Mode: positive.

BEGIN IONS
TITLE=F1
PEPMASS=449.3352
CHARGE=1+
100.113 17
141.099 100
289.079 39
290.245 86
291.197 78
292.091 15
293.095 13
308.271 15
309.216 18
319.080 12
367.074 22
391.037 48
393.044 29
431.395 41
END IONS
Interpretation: Best ion formula, uncertain: C26H45N2O4+. This scan alone may not settle the call. RT = 32.9 min

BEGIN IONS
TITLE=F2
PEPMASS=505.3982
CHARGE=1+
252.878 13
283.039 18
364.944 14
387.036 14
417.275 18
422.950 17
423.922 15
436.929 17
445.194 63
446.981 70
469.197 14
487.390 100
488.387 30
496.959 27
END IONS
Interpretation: Best ion formula, uncertain: C30H53N2O4+. RT = 32.3 min

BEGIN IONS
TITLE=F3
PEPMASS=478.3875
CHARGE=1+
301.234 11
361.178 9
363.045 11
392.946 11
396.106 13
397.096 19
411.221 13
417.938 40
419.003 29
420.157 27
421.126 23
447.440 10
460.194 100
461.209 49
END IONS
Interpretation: Best ion formula, uncertain: C29H52NO4+. This scan alone may not settle the call. Much of the strong signal is not assigned to this ion. RT = 32.6 min

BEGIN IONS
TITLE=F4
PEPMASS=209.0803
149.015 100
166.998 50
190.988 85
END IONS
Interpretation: Best ion formula, uncertain: C11H13O4+. This scan alone may not settle the call. Much of the strong signal is not assigned to this ion. RT = 33.4 min

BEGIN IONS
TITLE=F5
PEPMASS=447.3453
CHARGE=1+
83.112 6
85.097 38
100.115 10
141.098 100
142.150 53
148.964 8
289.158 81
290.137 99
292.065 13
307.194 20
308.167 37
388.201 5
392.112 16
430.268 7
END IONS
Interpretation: Best ion formula, uncertain: C28H47O4+. Much of the strong signal is not assigned to this ion. RT = 33.3 min

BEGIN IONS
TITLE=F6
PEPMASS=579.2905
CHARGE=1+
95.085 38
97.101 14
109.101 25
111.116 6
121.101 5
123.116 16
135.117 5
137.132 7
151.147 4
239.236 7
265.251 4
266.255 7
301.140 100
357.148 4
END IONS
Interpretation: Best ion formula, uncertain: C32H44NaO8+. RT = 33.0 min.
Peak assignments: 95.085 = C7H11+; 97.101 = C7H13+; 109.101 = C8H13+; 111.116 = C8H15+; 121.101 = C9H13+; 123.116 = C9H15+; 135.117 = C10H15+; 137.132 = C10H17+; 151.147 = C11H19+; 239.236 = C16H31O+; 301.140 = C16H22NaO4+

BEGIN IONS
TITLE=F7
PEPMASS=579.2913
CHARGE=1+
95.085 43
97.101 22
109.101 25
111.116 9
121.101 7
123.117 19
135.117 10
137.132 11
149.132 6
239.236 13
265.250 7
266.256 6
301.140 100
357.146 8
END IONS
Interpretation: Best ion formula, uncertain: C32H44NaO8+. RT = 33.4 min.
Peak assignments: 95.085 = C7H11+; 97.101 = C7H13+; 109.101 = C8H13+; 111.116 = C8H15+; 121.101 = C9H13+; 123.117 = C9H15+; 135.117 = C10H15+; 137.132 = C10H17+; 149.132 = C11H17+; 239.236 = C16H31O+; 265.250 = C16H34NaO+; 301.140 = C16H22NaO4+; 357.146 = C22H22NaO3+

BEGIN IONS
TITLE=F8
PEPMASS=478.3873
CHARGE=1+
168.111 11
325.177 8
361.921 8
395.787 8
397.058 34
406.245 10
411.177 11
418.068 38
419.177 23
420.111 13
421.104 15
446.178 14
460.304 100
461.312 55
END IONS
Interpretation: Best ion formula, uncertain: C29H52NO4+. Much of the strong signal is not assigned to this ion. RT = 33.1 min

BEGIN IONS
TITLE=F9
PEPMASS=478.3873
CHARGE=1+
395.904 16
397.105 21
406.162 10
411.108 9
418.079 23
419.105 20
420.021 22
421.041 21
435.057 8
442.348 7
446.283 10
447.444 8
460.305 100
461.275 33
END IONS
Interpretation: Best ion formula, uncertain: C29H52NO4+. Much of the strong signal is not assigned to this ion. RT = 32.2 min

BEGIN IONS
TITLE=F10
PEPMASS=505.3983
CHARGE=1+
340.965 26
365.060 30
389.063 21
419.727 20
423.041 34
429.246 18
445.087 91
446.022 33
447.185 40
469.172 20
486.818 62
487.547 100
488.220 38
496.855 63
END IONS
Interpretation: Best ion formula, uncertain: C30H53N2O4+. This scan alone may not settle the call. Much of the strong signal is not assigned to this ion. RT = 33.0 min

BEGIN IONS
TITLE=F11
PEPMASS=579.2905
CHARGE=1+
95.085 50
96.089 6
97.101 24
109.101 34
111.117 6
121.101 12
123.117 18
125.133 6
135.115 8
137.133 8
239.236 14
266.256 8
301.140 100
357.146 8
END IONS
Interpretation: Best ion formula, uncertain: C32H44NaO8+. RT = 32.2 min.
Peak assignments: 95.085 = C7H11+; 97.101 = C7H13+; 109.101 = C8H13+; 111.117 = C8H15+; 121.101 = C9H13+; 123.117 = C9H15+; 125.133 = C9H17+; 137.133 = C10H17+; 239.236 = C16H31O+; 301.140 = C16H22NaO4+; 357.146 = C22H22NaO3+

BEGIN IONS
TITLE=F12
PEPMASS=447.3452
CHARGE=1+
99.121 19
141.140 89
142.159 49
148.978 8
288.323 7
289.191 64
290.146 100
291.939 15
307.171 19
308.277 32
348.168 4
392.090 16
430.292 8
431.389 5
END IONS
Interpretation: Best ion formula, uncertain: C28H47O4+. This scan alone may not settle the call. Much of the strong signal is not assigned to this ion. RT = 32.3 min

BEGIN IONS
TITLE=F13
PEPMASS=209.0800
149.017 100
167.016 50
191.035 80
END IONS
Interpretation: Best ion formula, uncertain: C11H13O4+. This scan alone may not settle the call. Much of the strong signal is not assigned to this ion. RT = 32.2 min

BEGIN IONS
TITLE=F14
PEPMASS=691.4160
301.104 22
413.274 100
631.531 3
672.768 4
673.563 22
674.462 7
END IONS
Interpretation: Formula candidates: C35H64O11P+ 0.24. RT = 32.0 min

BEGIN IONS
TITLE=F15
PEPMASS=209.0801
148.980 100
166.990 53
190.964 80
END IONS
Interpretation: Best ion formula, uncertain: C11H13O4+. Much of the strong signal is not assigned to this ion. RT = 32.7 min

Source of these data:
Source: Homo sapiens
Mass spectrometer: LTQ Velos ETD
Sample: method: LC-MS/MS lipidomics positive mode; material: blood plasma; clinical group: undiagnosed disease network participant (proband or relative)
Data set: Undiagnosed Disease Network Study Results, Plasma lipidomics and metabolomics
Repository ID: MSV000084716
